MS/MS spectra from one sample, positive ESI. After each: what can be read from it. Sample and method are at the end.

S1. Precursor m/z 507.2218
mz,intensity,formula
355.154,41,C21H23O5+
369.170,43,
383.148,36,
445.185,48,C24H29O8+ (loss of C2H6O2)
447.166,42,
463.193,99,C24H31O9+ (loss of C2H4O)
475.150,100,
475.204,37,
489.174,64,
489.228,53,
Annotation: Ion formula probably C26H35O10+. RT 6.7 min.
Possible structures for C26H34O10 [M+H]+ (probability): Dihydrodehydrodiconiferyl alcohol 9-O-, COc1cc(C2Oc3c(OC)cc(CCCO)cc3C2COC2OC(C)C(O)C(O)C2O)ccc1O 0.09 | Icariside E4, COc1cc(C2Oc3c(OC)cc(CCCO)cc3C2CO)ccc1OC1OC(C)C(O)C(O)C1O 0.08 | Aviculin, COc1cc(C2c3cc(O)c(OC)cc3CC(CO)C2COC2OC(C)C(O)C(O)C2O)ccc1O 0.06 | other 0.77

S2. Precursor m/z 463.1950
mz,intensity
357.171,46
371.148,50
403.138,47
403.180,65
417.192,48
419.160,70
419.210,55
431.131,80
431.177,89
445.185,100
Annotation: Mass differences fit H2O to 445.185. RT 6.5 min.

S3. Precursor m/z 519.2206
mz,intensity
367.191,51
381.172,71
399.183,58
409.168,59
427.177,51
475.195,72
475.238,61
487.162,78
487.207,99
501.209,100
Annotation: Ion formula probably C27H35O10+. This scan alone may not settle the call. RT 7.1 min.

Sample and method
Source given for the study: environmental samples
Instrument: Q Exactive
Study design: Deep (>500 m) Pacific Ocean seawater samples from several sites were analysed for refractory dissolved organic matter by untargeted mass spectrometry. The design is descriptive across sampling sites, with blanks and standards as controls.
Material: deep seawater dissolved organic matter
Setting: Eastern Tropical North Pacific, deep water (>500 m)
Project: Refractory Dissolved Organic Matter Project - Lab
